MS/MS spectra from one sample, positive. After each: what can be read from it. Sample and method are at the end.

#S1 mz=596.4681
60.045  0.12 (C2H6NO+) / 67.054  0.03 / 69.070  0.03 / 81.070  0.05 (C6H9+) / 83.086  0.02 / 95.086  0.04 (C7H11+) / 109.101  0.03 / 123.117  0.02 / 198.185  0.08 (C12H24NO+) / 282.279  0.04 / 300.290  0.04 (C18H38NO2+) / 304.264  0.09 (C20H34NO+) / 306.279  1.00 (C20H36NO+) / 307.283  0.11 / 322.274  0.03 / 340.285  0.12 (C20H38NO3+)
Annotation?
Ion formula probably C38H62NO4+. Observed at 539 s.

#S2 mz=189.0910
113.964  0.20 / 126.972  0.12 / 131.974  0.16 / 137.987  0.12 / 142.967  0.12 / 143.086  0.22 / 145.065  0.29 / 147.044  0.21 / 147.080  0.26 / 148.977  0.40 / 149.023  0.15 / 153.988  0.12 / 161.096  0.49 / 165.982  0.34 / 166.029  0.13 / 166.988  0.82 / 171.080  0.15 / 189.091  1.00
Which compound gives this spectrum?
Ion formula probably C12H13O2+. Much of the strong signal is not assigned to this ion. Observed at 745 s.

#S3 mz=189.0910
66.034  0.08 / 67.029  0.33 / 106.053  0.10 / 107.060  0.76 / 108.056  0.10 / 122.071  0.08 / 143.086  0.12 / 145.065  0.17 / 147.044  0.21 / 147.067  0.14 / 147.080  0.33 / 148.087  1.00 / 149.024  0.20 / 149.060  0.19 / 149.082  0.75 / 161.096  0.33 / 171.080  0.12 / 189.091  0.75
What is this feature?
Ion formula probably C12H13O2+. Possibly formed in the source. Observed at 685 s.

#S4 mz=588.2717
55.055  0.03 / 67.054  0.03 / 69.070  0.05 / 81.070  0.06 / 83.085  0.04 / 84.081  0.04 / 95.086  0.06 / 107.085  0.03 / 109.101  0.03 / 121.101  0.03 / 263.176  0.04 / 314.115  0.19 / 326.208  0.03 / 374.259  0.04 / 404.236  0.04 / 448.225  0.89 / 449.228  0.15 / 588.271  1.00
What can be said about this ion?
Small ions: 95.086 C7H11+, 81.070 C6H9+, 69.070 C5H9+. Formula: undetermined. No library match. Observed at 451 s.

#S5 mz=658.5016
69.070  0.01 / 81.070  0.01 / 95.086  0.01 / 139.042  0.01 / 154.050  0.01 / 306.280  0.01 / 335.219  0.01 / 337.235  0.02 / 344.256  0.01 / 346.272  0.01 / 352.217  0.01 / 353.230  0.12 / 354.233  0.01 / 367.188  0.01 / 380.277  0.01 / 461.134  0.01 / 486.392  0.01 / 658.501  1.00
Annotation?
Small ions: 154.050 C7H8NO3+, 95.086 C7H11+, 81.070 C6H9+, 69.070 C5H9+. Formula: undetermined. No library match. Observed at 494 s.

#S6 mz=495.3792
60.045  1.00 (C2H6NO+) / 67.054  0.06 (C5H7+) / 69.070  0.09 (C5H9+) / 74.060  0.06 (C3H8NO+) / 81.070  0.10 (C6H9+) / 95.086  0.11 (C7H11+) / 109.101  0.06 (C8H13+) / 184.073  0.06 / 184.170  0.23 (C11H22NO+) / 198.113  0.11 (C10H16NO3+) / 220.094  0.36 / 239.139  0.06 (C12H19N2O3+) / 280.263  0.20 (C18H34NO+) / 298.274  0.20 (C18H36NO2+) / 317.209  0.62 / 318.212  0.08 / 340.284  0.09 (C20H38NO3+) / 495.379  0.73 (precursor)
Annotation?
Likely formula C28H50N2O5 ([M+H]+, ion C28H51N2O5+). Observed at 424 s.

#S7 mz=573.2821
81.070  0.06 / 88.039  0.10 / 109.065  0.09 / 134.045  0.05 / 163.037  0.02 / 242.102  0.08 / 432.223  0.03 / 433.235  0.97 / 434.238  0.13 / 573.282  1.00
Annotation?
Small ions: 109.065 C7H9O+, 88.039 C3H6NO2+, 81.070 C6H9+. Formula: undetermined. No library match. Observed at 402 s.

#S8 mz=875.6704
67.054  0.02 (C5H7+) / 81.070  0.02 (C6H9+) / 95.086  0.04 (C7H11+) / 109.101  0.02 (C8H13+) / 131.000  0.01 / 301.213  0.08 / 319.225  0.16 (C18H32NaO3+) / 579.437  0.31 (C36H60NaO4+) / 579.522  0.02 / 580.442  0.07 / 597.451  0.23 / 598.454  0.05 / 857.663  0.09 (C54H90NaO6+) / 858.669  0.04 / 875.672  1.00 (precursor)
Annotation?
Ion formula probably C54H92NaO7+. Observed at 674 s.

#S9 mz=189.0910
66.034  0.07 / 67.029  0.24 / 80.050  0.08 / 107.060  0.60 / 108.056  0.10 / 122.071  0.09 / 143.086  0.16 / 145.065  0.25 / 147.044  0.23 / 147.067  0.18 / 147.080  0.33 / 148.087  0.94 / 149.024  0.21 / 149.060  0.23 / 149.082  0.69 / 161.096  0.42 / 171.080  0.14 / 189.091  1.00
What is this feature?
Ion formula probably C12H13O2+. Possibly formed in the source. Observed at 651 s.

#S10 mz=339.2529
58.065  0.07 / 67.054  0.07 (C5H7+) / 69.070  0.07 (C5H9+) / 71.086  0.10 (C5H11+) / 76.076  0.09 / 81.070  0.10 (C6H9+) / 83.086  0.07 (C6H11+) / 84.081  0.07 / 95.086  0.09 (C7H11+) / 97.101  0.10 (C7H13+) / 99.081  0.06 (C6H11O+) / 102.091  0.32 / 125.096  0.07 (C8H13O+) / 275.201  0.06 (C18H27O2+) / 283.263  0.37 (C18H35O2+) / 293.211  1.00 (C18H29O3+) / 294.215  0.11 / 321.242  0.08 (C20H33O3+)
Best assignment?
A weak lead: FA 18:3;O2 ethyl ester, C20H34O4, [M+H]+. Observed at 438 s.

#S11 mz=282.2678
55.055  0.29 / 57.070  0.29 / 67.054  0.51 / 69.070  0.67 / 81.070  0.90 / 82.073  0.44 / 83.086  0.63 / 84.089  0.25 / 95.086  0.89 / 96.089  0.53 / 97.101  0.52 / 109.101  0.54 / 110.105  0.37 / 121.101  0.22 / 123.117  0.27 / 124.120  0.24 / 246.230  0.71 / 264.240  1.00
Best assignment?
Small ions: 81.070 C6H9+, 69.070 C5H9+, 67.054 C5H7+, 57.070 C4H9+, 55.055 C4H7+. Formula: undetermined. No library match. Observed at 454 s.

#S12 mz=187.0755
57.070  0.11 / 88.022  0.34 / 102.055  0.10 / 102.091  0.11 / 106.053  0.14 / 119.975  0.08 / 123.964  0.11 / 131.086  0.18 (C10H11+) / 144.057  0.22 (C10H8O+•) / 145.065  0.91 (C10H9O+) / 146.059  0.13 / 146.070  0.17 / 146.980  0.12 / 147.044  0.19 (C9H7O2+) / 147.066  0.21 / 147.079  0.25 / 159.080  0.53 (C11H11O+) / 187.075  1.00 (precursor)
Best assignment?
Likely formula C12H10O2 ([M+H]+, ion C12H11O2+). Observed at 705 s.

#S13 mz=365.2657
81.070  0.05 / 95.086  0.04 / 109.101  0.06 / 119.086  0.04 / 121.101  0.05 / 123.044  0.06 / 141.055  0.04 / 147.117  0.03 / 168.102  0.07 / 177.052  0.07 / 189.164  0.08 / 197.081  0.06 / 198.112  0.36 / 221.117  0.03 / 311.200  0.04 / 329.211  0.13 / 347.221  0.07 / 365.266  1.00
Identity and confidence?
Composition C20H38NaO4+; not identified further. Another ion of the same compound would help confirm this. Observed at 421 s.

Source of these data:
Organism: Alternaria
Acquired on: Q Exactive
Study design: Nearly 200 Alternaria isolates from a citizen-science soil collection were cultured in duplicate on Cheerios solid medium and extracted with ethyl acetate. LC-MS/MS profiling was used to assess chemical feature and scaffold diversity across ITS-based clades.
Material: fungal culture extract
Extract: ethyl acetate
Method: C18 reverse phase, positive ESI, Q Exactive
Time: 3 weeks
Project: Chemical and Genetic Fungal Diversity
